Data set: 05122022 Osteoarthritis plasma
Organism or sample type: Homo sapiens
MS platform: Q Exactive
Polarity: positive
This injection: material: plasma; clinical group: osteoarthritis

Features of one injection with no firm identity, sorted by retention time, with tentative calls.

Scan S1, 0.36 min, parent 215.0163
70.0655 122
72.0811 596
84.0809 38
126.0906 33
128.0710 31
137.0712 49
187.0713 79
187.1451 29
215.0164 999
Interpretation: Unknown.

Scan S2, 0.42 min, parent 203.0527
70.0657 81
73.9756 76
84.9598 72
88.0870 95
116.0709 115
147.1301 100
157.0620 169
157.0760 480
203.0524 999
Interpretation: Small ions: 157.0760 C10H9N2+.

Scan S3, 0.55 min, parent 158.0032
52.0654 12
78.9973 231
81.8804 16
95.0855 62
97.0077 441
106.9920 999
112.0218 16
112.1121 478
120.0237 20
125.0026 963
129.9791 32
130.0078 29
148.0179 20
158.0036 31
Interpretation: Unassigned.

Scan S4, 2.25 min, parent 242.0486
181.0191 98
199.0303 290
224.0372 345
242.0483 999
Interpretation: Likely formula C10H11NO4S ([M+H]+, ion C10H12NO4S+).
Peak assignments: m/z 181.0191 C8H7NO2S+•; m/z 199.0303 C8H9NO3S+•; m/z 224.0372 C10H10NO3S+; m/z 242.0483 C10H12NO4S+ precursor

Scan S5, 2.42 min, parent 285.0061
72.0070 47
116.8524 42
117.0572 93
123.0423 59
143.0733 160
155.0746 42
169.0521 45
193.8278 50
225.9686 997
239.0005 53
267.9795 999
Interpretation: Neutral losses: NH3 to 267.9795.

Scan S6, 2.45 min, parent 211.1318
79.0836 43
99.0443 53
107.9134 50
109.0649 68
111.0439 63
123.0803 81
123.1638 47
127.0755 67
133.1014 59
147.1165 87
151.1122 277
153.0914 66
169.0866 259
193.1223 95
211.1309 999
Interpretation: Neutral losses: CH2O2 + H2O to 147.1165. Small ions: 169.0866 C9H13O3+, 153.0914 C9H13O2+, 151.1122 C10H15O+, 133.1014 C10H13+, 127.0755 C7H11O2+, 123.0803 C8H11O+, 111.0439 C6H7O2+, 109.0649 C7H9O+, 99.0443 C5H7O2+.

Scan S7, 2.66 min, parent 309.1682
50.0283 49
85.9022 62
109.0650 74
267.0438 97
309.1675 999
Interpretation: Best ion formula, uncertain: C15H26NaO5+. Another ion of the same compound would help confirm this.

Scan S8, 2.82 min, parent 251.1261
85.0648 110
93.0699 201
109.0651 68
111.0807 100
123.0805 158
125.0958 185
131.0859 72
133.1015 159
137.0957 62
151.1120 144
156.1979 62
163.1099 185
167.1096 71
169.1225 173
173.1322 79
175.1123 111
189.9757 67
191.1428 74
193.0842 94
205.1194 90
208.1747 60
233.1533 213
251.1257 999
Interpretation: Best ion formula, uncertain: C12H20NaO4+. This scan alone may not settle the call.
Peak assignments: m/z 85.0648 C5H9O+; m/z 93.0699 C7H9+; m/z 109.0651 C7H9O+; m/z 111.0807 C7H11O+; m/z 123.0805 C8H11O+; m/z 125.0958 C8H13O+; m/z 131.0859 C10H11+; m/z 133.1015 C10H13+; m/z 137.0957 C9H13O+; m/z 151.1120 C10H15O+; m/z 163.1099 C9H16NaO+; m/z 169.1225 C10H17O2+; m/z 175.1123 C12H15O+; m/z 193.0842 C9H14NaO3+; m/z 205.1194 C11H18NaO2+; m/z 251.1257 C12H20NaO4+ precursor
